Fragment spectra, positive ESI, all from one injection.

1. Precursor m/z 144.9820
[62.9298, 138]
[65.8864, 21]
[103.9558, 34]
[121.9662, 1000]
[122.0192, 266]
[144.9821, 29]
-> Reads as inorganic or metal-containing ion. Retention 16.3 min.

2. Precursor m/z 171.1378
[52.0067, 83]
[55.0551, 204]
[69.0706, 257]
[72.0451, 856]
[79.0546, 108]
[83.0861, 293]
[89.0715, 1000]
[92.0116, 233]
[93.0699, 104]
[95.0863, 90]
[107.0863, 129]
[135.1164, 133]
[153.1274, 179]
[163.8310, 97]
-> C10H19O2+; most likely C10H18O2 as [M+H]+. No structure assigned. Retention 16.6 min.

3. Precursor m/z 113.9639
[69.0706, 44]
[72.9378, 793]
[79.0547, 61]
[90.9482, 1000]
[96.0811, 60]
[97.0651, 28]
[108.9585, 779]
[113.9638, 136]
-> Reads as iron adduct ion (FeC2H4NO+). Retention 16.6 min.

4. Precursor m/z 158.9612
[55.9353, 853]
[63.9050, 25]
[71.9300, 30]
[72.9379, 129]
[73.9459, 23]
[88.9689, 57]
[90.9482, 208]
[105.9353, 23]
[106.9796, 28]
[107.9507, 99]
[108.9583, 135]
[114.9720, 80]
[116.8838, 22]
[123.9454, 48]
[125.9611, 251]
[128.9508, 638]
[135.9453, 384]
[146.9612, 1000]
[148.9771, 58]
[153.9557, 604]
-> Reads as inorganic or metal-containing ion. Retention 16.3 min.

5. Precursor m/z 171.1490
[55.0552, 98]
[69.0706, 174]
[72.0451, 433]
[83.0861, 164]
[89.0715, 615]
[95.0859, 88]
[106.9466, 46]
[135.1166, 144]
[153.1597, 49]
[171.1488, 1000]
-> Tentatively 3-Cyclohexyl-1,1-dimethylurea, CN(C)C(=O)NC1CCCCC1 (C9H18N2O, [M+H]+). Retention 16.2 min.
Peak formulas, by exact mass: 55.0552 C4H7+; 69.0706 C5H9+; 72.0451 C3H6NO+; 83.0861 C6H11+; 89.0715 C3H9N2O+; 95.0859 C7H11+; 171.1488 C9H19N2O+ precursor
Possible structures for C9H18N2O [M+H]+ (probability): 3-Cyclohexyl-1,1-dimethylurea, CN(C)C(=O)NC1CCCCC1 0.60; none of these 0.40

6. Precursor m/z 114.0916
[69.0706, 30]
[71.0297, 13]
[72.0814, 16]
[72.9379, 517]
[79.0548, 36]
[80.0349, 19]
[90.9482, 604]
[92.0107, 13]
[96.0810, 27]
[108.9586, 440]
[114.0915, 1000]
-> Tentative composition C6H12NO+. Much of the strong signal is not assigned to this ion. Retention 16.3 min.

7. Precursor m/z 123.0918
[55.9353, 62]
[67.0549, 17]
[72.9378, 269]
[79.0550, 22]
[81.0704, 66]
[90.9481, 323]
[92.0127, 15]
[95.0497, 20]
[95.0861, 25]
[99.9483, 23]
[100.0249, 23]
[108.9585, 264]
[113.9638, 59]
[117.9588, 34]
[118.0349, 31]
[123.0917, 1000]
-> Tentative composition C7H11N2+. This spectrum alone may not be enough to confirm it. Retention 16.7 min.

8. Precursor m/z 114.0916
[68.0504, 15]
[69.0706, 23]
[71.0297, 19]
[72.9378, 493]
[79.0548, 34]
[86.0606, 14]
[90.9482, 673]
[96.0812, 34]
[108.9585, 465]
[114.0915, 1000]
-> Tentative composition C6H12NO+. Much of the strong signal is not assigned to this ion. Retention 16.5 min.

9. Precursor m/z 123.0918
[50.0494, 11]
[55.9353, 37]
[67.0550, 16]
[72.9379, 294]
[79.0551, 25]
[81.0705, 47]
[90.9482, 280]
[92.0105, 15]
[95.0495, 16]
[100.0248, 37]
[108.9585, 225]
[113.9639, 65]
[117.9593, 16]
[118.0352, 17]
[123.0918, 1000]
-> Tentative composition C7H11N2+. This spectrum alone may not be enough to confirm it. Retention 16.1 min.

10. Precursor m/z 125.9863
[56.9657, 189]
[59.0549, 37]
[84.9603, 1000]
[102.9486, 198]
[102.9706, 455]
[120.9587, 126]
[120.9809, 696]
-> Reads as inorganic or metal-containing ion. Retention 16.4 min.

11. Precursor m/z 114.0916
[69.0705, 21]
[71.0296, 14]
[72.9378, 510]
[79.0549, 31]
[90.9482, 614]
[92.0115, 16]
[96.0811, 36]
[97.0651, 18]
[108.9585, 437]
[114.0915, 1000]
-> Tentative composition C6H12NO+. Much of the strong signal is not assigned to this ion. Retention 16.1 min.

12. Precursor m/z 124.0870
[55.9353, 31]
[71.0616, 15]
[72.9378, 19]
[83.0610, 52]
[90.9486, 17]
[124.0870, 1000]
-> Tentative composition C6H10N3+. A better scan would help confirm this. Retention 16.7 min.

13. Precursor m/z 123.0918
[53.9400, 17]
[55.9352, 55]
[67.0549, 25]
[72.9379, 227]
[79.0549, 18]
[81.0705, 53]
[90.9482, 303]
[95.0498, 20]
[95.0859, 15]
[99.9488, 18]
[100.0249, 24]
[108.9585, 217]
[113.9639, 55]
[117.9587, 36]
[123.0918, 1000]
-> Tentative composition C7H11N2+. This spectrum alone may not be enough to confirm it. Retention 16.3 min.

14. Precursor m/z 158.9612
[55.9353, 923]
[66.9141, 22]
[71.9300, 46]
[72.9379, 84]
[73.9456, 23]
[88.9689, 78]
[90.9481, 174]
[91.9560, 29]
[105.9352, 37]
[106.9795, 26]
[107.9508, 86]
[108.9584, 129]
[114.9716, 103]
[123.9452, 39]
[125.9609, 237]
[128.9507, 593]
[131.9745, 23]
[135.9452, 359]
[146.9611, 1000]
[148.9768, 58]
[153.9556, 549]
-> Reads as inorganic or metal-containing ion. Retention 16.7 min.

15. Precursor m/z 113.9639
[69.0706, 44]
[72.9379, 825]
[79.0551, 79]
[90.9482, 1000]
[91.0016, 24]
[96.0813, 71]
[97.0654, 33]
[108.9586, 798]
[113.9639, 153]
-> Reads as iron adduct ion (FeC2H4NO+). Retention 16.3 min.

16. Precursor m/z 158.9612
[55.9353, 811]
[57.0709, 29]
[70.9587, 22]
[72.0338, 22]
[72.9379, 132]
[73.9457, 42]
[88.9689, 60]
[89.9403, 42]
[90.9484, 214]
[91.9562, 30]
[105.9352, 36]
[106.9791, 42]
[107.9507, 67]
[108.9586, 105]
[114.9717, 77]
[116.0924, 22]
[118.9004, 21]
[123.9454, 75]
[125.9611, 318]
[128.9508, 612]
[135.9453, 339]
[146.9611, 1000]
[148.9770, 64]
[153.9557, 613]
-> Reads as inorganic or metal-containing ion. Retention 16.1 min.

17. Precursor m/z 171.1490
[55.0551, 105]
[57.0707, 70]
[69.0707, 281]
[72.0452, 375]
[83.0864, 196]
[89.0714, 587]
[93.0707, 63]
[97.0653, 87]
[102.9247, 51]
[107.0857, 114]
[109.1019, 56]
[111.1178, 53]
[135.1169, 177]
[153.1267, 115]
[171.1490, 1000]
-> Tentatively 3-Cyclohexyl-1,1-dimethylurea, CN(C)C(=O)NC1CCCCC1 (C9H18N2O, [M+H]+). Retention 16.6 min.
Peak formulas, by exact mass: 55.0551 C4H7+; 57.0707 C4H9+; 69.0707 C5H9+; 72.0452 C3H6NO+; 83.0864 C6H11+; 89.0714 C3H9N2O+; 93.0707 C7H9+; 97.0653 C6H9O+; 107.0857 C8H11+; 109.1019 C8H13+; 111.1178 C8H15+; 171.1490 C9H19N2O+ precursor
Possible structures for C9H18N2O [M+H]+ (probability): 3-Cyclohexyl-1,1-dimethylurea, CN(C)C(=O)NC1CCCCC1 0.59; none of these 0.41

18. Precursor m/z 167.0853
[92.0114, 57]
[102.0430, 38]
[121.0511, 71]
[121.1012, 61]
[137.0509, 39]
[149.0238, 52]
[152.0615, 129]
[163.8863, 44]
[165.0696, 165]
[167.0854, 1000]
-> Composition C13H11+; not identified further. A better scan would help confirm this. Retention 16.3 min.

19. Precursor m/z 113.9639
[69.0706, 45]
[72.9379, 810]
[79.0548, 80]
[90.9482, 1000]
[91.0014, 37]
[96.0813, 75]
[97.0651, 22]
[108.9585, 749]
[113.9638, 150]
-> Reads as iron adduct ion (FeC2H4NO+). Retention 16.1 min.

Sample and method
Instrument: Q Exactive
Material: sewage sludge
Method: iterative inclusion list acquisition
Project: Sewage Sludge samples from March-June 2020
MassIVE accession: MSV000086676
